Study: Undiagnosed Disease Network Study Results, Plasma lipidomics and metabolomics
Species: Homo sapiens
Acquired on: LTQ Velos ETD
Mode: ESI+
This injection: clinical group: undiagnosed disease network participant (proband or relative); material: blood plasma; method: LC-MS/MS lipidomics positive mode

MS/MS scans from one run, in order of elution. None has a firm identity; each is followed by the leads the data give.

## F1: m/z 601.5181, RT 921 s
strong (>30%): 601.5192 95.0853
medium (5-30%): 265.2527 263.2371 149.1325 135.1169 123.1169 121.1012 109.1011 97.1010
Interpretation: Likely formula C39H70O5 ([M+H-H2O]+, ion C39H69O4+). Confidence 0.84.
Peak formulas, by exact mass: 95.0853: C7H11+; 97.1010: C7H13+; 109.1011: C8H13+; 121.1012: C9H13+; 123.1169: C9H15+; 135.1169: C10H15+; 149.1325: C11H17+; 263.2371: C18H31O+; 265.2527: C18H33O+; 601.5192: precursor

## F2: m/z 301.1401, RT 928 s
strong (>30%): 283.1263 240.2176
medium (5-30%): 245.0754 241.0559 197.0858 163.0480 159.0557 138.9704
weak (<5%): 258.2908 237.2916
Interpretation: Ion formula C16H22NaO4+; adduct and structure open. This ion alone may not settle the call.

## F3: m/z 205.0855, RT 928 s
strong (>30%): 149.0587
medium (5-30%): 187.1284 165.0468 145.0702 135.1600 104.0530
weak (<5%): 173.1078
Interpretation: Ion formula probably C12H13O3+. A better scan would help confirm this. Confidence 0.74.
Peak formulas, by exact mass: 149.0587: C9H9O2+ (C3H4O lost)

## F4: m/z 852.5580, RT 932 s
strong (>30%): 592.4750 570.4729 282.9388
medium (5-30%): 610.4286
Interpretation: Ion formula probably C43H83NO13P+. This ion alone may not settle the call.

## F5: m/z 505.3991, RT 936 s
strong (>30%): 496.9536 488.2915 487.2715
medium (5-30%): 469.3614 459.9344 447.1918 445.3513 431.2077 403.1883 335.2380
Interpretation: Ion formula probably C30H53N2O4+. A better scan would help confirm this. Much of the strong signal is not assigned to this ion.

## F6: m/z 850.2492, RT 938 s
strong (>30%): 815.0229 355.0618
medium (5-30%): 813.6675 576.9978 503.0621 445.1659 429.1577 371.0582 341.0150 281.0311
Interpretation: Reads as siloxane background ion. A better scan would help confirm this. Confidence 0.93.

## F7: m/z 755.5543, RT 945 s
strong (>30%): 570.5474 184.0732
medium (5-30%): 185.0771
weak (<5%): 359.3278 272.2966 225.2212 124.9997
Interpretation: Ranked ion formulas (unconfirmed): C45H75N2O7+, score 0.13.

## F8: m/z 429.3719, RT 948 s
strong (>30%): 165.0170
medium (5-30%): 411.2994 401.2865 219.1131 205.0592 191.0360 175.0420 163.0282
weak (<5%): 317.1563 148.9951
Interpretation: Ion formula C29H49O2+; adduct and structure open. A better scan would help confirm this. Much of the strong signal is not assigned to this ion.
